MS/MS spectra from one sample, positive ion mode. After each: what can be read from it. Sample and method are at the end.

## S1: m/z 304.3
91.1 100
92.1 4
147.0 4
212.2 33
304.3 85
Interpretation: Ion formula C21H38N+; adduct and structure open. This scan alone may not settle the call. It comes off at 3.7 min.

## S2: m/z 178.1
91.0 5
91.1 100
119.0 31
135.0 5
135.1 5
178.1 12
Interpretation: Ion formula C11H16NO+; adduct and structure open. This scan alone may not settle the call. It comes off at 4.2 min.

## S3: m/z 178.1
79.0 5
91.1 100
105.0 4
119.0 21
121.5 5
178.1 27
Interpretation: Ion formula C11H16NO+; adduct and structure open. This scan alone may not settle the call. It comes off at 3.9 min.

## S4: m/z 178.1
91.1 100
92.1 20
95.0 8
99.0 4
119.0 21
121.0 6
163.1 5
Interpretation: Ion formula C11H16NO+; adduct and structure open. This scan alone may not settle the call. It comes off at 4.4 min.

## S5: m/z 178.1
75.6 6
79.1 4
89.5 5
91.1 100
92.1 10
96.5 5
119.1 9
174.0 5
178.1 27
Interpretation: Best ion formula, uncertain: C11H16NO+. This scan alone may not settle the call. It comes off at 4.0 min.

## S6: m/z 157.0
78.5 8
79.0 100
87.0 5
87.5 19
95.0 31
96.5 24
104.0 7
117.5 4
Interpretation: Ion formula C4H13O2S2+; adduct and structure open. This scan alone may not settle the call. It comes off at 3.5 min.

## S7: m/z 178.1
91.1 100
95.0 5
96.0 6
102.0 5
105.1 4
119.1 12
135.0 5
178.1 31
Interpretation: Best ion formula, uncertain: C11H16NO+. This scan alone may not settle the call. It comes off at 4.0 min.

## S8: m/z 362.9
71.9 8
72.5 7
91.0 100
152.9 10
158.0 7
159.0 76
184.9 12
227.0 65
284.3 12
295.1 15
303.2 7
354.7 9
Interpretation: Probably not a sample metabolite as such: salt cluster ion, C5H5O10Na6+. This scan alone may not settle the call. It comes off at 6.8 min.

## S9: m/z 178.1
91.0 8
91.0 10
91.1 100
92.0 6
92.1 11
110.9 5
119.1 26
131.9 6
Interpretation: Best ion formula, uncertain: C11H16NO+. This scan alone may not settle the call. It comes off at 4.5 min.

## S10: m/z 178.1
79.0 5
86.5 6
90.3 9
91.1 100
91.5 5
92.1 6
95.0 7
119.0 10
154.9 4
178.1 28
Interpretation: Ion formula C11H16NO+; adduct and structure open. This scan alone may not settle the call. It comes off at 4.0 min.

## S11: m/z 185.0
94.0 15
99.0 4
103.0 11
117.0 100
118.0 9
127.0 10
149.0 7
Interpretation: Reads as inorganic or metal-containing ion. This scan alone may not settle the call. It comes off at 6.3 min.

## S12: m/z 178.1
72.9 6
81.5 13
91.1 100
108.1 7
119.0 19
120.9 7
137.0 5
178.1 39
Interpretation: Ion formula C11H16NO+; adduct and structure open. This scan alone may not settle the call. It comes off at 4.0 min.

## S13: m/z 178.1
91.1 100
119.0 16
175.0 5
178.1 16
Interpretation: Best ion formula, uncertain: C11H16NO+. This scan alone may not settle the call. It comes off at 4.3 min.

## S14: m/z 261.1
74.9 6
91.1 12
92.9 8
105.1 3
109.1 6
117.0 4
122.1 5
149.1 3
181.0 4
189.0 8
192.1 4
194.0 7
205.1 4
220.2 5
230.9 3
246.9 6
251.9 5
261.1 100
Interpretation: Best ion formula, uncertain: C10H22NaO6+. This spectrum alone may not be enough to confirm it. It comes off at 5.9 min.

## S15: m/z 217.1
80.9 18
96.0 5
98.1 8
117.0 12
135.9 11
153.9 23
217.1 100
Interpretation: Reads as inorganic or metal-containing ion. This scan alone may not settle the call. It comes off at 5.9 min.

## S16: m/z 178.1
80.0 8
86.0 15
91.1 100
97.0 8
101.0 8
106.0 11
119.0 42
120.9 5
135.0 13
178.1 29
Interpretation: Best ion formula, uncertain: C11H16NO+. This scan alone may not settle the call. It comes off at 4.1 min.

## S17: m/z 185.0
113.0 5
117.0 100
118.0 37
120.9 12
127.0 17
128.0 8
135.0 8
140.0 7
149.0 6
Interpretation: Reads as inorganic or metal-containing ion. This scan alone may not settle the call. It comes off at 6.1 min.

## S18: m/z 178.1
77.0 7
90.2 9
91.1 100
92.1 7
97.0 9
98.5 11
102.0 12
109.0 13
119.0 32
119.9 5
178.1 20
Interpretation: Ion formula C11H16NO+; adduct and structure open. This scan alone may not settle the call. It comes off at 3.7 min.

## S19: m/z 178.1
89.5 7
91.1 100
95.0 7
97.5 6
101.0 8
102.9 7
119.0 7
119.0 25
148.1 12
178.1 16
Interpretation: Ion formula C11H16NO+; adduct and structure open. This scan alone may not settle the call. It comes off at 4.2 min.

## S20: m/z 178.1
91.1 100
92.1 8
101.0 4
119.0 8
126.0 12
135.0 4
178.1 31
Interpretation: Ion formula C11H16NO+; adduct and structure open. This scan alone may not settle the call. It comes off at 4.4 min.

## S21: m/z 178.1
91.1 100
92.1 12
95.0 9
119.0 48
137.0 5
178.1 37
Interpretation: Ion formula C11H16NO+; adduct and structure open. This scan alone may not settle the call. It comes off at 4.1 min.

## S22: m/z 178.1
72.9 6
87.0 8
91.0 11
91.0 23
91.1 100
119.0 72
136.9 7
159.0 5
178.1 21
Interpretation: Best ion formula, uncertain: C11H16NO+. This scan alone may not settle the call. It comes off at 4.0 min.

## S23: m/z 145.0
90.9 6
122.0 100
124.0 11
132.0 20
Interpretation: Best ion formula, uncertain: C2H7ClO3P+. This spectrum alone may not be enough to confirm it. It comes off at 6.7 min.

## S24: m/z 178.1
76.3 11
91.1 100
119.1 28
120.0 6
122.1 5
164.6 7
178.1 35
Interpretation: Ion formula C11H16NO+; adduct and structure open. This scan alone may not settle the call. It comes off at 4.3 min.

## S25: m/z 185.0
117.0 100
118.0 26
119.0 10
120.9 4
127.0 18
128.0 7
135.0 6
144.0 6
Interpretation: Reads as inorganic or metal-containing ion. This scan alone may not settle the call. It comes off at 6.8 min.

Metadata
Acquired on: Maxis II HD Bruker q-TOF
Study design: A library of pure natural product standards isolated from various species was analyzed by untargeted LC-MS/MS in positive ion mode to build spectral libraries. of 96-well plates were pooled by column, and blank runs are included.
Material: pooled natural product standards
Run type: standard
Dataset: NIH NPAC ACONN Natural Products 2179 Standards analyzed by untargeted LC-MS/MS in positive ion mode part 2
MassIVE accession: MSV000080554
